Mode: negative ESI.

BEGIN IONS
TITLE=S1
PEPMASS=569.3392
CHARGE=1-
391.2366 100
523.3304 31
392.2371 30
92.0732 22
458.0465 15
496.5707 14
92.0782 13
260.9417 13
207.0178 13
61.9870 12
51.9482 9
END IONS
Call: Ranked ion formulas (unconfirmed): C29H50N2O7P-, score 0.20. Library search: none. Observed at 11.0 min. Collision energy 24.

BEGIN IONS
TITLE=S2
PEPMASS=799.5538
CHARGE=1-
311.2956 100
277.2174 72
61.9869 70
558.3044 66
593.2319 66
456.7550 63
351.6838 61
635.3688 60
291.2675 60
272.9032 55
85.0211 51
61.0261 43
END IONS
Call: The ion is C44H80O10P-. This scan alone may not settle the call. Much of the strong signal is not assigned to this ion. Observed at 10.9 min. Collision energy 24.

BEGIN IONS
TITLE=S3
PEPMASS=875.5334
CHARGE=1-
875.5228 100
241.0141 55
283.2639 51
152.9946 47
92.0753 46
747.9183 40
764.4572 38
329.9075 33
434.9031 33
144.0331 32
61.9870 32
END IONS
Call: Ion formula probably C45H80O14P-. This scan alone may not settle the call. Observed at 10.9 min. Collision energy 24.

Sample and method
Source: Homo sapiens
Acquired on: Thermo Q Exactive Orbitrap
Material: cultured cells
Strain: THP1
Genotype: IFITM3 overexpression
Sample: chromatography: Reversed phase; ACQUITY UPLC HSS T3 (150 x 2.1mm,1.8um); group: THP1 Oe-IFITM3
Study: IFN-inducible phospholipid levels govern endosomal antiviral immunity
